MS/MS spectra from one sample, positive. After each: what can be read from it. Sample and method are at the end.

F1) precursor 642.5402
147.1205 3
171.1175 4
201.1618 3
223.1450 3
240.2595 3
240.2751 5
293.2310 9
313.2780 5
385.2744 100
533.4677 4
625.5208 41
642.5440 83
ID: Likely formula C41H68O4 ([M+NH4]+, ion C41H72NO4+). Class: Glycerolipids. It comes off at 7.9 min.
Peak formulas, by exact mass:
  642.5440 C41H72NO4+ precursor
  625.5208 C41H69O4+ (loss of NH3)
  385.2744 C25H37O3+

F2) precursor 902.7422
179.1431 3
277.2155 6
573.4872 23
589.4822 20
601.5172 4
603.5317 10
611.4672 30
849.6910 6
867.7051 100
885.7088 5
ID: Best ion formula, uncertain: C55H100NO8+. It comes off at 7.7 min.
Peak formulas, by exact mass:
  867.7051 C55H95O7+ (loss of H2O + NH3)
  849.6910 C55H93O6+ (loss of 2 H2O + NH3)
  603.5317 C39H71O4+
  589.4822 C37H65O5+
  573.4872 C37H65O4+
  277.2155 C18H29O2+

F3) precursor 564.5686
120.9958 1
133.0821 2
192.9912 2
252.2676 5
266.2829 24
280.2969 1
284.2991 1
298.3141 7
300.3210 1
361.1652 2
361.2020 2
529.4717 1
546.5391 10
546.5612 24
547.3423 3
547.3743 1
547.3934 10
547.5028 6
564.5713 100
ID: Mass differences fit H2O to 546.5612. Candidate ion formulas, none certain: C37H74NO2+ (40% of fragment height). If C37H74NO2+: assigned ions: 546.5612 C37H72NO+, 266.2829 C18H36N+, 252.2676 C17H34N+. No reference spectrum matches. It comes off at 7.8 min.

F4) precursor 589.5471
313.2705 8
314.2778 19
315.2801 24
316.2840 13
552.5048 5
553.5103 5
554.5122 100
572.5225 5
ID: Mass differences fit H2O + NH3 to 554.5122. Candidate ion formulas, none certain: C34H73N2O5+ (56% of fragment height). The first would be C34H69NO5 as [M+NH4]+. If C34H73N2O5+: fragment formulas: 572.5225 C34H70NO5+, 554.5122 C34H68NO4+, 316.2840 C18H38NO3+, 315.2801 C21H35N2+. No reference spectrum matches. It comes off at 7.9 min.

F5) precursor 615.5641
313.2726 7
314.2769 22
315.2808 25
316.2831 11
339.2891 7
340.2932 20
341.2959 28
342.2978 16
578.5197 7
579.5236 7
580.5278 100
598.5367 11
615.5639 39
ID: Mass differences fit H2O + NH3 to 580.5278. Candidate ion formulas, none certain: C36H75N2O5+ (53% of fragment height). If C36H75N2O5+: fragments: 598.5367 C36H72NO5+, 580.5278 C36H70NO4+, 315.2808 C21H35N2+, 313.2726 C19H37O3+. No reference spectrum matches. It comes off at 7.9 min.

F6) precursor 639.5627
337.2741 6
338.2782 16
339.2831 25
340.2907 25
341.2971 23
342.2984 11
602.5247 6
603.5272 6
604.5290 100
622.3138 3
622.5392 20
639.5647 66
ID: Best ion formula, uncertain: C38H75N2O5+. This ion alone may not settle the call. It comes off at 7.6 min.
Peak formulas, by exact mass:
  639.5647 C38H75N2O5+ precursor
  622.5392 C38H72NO5+ (loss of NH3)
  604.5290 C38H70NO4+ (loss of H2O + NH3)
  341.2971 C23H37N2+
  337.2741 C21H37O3+

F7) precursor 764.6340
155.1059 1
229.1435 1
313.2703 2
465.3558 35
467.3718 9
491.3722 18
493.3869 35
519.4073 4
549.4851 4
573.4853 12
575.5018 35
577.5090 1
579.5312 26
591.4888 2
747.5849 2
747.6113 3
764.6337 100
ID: No formula scored well. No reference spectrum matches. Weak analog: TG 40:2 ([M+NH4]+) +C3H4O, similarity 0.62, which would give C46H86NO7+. It comes off at 8.0 min.

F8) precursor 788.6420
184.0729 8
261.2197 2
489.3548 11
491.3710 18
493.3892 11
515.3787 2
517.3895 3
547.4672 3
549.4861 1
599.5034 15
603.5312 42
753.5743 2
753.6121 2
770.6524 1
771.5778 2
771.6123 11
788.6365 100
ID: Best ion formula, uncertain: C48H86NO7+. It comes off at 7.8 min.
Peak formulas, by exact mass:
  788.6365 C48H86NO7+ precursor
  771.6123 C48H83O7+ (loss of NH3)
  603.5312 C39H71O4+ (loss of C9H15NO3)
  599.5034 C39H67O4+ (loss of C9H19NO3)
  517.3895 C32H53O5+
  493.3892 C30H53O5+
  491.3710 C30H51O5+
  489.3548 C30H49O5+
  184.0729 C9H12O4+•

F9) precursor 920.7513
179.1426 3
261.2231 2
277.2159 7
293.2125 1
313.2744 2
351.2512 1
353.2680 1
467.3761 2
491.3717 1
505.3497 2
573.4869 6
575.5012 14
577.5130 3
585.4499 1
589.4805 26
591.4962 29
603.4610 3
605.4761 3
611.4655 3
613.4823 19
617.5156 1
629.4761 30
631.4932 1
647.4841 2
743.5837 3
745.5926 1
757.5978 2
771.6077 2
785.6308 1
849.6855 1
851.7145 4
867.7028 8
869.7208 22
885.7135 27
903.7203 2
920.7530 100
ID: Best ion formula, uncertain: C55H102NO9+. Class: Glycerolipids. It comes off at 7.9 min.
Peak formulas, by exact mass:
  920.7530 C55H102NO9+ precursor
  885.7135 C55H97O8+ (loss of H2O + NH3)
  867.7028 C55H95O7+ (loss of 2 H2O + NH3)
  849.6855 C51H93O9+ (loss of C4H9N)
  647.4841 C39H67O7+
  631.4932 C39H67O6+
  605.4761 C37H65O6+
  603.4610 C37H63O6+
  591.4962 C37H67O5+
  589.4805 C37H65O5+
  575.5012 C37H67O4+
  573.4869 C37H65O4+
  505.3497 C30H49O6+
  491.3717 C30H51O5+
  353.2680 C21H37O4+
  351.2512 C21H35O4+
  313.2744 C19H37O3+
  293.2125 C18H29O3+
  277.2159 C18H29O2+
  179.1426 C12H19O+

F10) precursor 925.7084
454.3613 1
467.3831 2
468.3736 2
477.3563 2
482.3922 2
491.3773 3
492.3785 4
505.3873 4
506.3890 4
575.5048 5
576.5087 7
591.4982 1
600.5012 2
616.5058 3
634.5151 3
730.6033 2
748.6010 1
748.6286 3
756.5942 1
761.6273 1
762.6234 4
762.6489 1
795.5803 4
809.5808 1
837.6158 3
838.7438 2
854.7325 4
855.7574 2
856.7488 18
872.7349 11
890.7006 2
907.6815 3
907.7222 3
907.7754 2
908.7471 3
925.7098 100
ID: Best ion formula, uncertain: C55H98NaO9+. This ion alone may not settle the call. It comes off at 7.9 min.

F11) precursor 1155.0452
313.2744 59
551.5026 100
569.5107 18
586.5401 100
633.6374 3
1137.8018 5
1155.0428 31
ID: The ion is C70H140NO10+. This ion alone may not settle the call. Some main peaks are unassigned, so the spectrum may be mixed. It comes off at 7.8 min.

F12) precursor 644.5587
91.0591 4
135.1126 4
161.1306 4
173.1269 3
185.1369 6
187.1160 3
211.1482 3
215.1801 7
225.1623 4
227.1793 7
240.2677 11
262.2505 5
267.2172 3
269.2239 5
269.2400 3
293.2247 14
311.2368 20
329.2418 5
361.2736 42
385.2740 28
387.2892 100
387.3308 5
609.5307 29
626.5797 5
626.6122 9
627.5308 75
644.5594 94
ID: Best ion formula, uncertain: C41H74NO4+. It comes off at 7.9 min.
Peak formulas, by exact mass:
  644.5594 C41H74NO4+ precursor
  627.5308 C41H71O4+ (loss of NH3)
  387.2892 C25H39O3+
  361.2736 C23H37O3+
  311.2368 C22H31O+
  293.2247 C22H29+
  240.2677 C16H34N+
  227.1793 C17H23+
  215.1801 C16H23+

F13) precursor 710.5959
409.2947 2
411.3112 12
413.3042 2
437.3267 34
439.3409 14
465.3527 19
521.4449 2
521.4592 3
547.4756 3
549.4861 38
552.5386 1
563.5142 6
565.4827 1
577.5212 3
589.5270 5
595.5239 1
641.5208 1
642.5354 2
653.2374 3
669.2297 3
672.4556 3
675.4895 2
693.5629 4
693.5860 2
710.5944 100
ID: Best ion formula, uncertain: C42H80NO7+. It comes off at 7.7 min.
Peak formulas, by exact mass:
  710.5944 C42H80NO7+ precursor
  693.5629 C42H77O7+ (loss of NH3)
  549.4861 C35H65O4+ (loss of C7H15NO3)
  521.4592 C33H61O4+ (loss of C9H19NO3)
  439.3409 C26H47O5+
  437.3267 C26H45O5+
  411.3112 C24H43O5+
  409.2947 C24H41O5+

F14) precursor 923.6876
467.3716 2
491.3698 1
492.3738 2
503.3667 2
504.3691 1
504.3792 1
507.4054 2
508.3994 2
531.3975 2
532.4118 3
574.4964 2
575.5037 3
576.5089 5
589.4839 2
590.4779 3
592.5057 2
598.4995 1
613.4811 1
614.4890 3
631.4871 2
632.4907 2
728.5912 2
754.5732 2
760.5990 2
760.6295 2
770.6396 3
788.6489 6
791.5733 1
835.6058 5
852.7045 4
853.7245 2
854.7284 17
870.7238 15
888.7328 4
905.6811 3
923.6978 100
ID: Best ion formula, uncertain: C55H96NaO9+. This ion alone may not settle the call. It comes off at 7.7 min.
Peak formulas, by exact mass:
  923.6978 C55H96NaO9+ precursor
  905.6811 C55H94NaO8+ (loss of H2O)
  835.6058 C50H84NaO8+ (loss of C5H12O)
  760.6295 C49H85NaO4+•
  631.4871 C37H68NaO6+
  589.4839 C37H65O5+
  507.4054 C31H55O5+

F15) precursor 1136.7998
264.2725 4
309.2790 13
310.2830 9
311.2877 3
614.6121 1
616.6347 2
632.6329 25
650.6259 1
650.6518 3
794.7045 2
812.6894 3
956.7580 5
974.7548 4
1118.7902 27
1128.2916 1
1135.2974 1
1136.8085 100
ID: Likely formula C60H113NO18 ([M+H]+, ion C60H114NO18+). Class: Sphingolipids. It comes off at 8.0 min.
Peak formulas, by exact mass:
  1136.8085 C60H114NO18+ precursor
  1118.7902 C60H112NO17+ (loss of H2O)
  974.7548 C54H104NO13+ (loss of C6H10O5)
  632.6329 C42H82NO2+
  309.2790 C20H37O2+
Possible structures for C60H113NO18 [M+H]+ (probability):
  CCCCCCCCCCCCCC=CC(O)C(COC1OC(CO)C(OC2OC(CO)C(OC3OC(CO)C(O)C(O)C3O)C(O)C2O)C(O)C1O)NC(=O)CCCCCCCCCCCCCCCCCCCCCCC: 0.08
  CCCCCCCCCCCCCC=CC(O)C(COC1OC(CO)C(O)C(OC2OC(CO)C(O)C(O)C2O)C1OC1OC(CO)C(O)C(O)C1O)NC(=O)CCCCCCCCCCCCCCCCCCCCCCC: 0.06
  CCCCCCCCCCCCCC=CC(O)C(COC1OC(COC2OC(CO)C(OC3OC(CO)C(O)C(O)C3O)C(O)C2O)C(O)C(O)C1O)NC(=O)CCCCCCCCCCCCCCCCCCCCCCC: 0.03
  something else: 0.83

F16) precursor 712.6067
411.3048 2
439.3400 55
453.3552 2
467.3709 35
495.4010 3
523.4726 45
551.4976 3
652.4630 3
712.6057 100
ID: Best ion formula, uncertain: C42H82NO7+. It comes off at 7.9 min.
Peak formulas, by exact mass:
  712.6057 C42H82NO7+ precursor
  523.4726 C33H63O4+ (loss of C9H19NO3)
  467.3709 C28H51O5+
  439.3400 C26H47O5+

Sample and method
Run type: pooled QC
Method: positive ion mode
Title: Metabolomics Workbench ST000675 - GNPS - Effects of rosiglitazone treatment on lipid composition
Keywords: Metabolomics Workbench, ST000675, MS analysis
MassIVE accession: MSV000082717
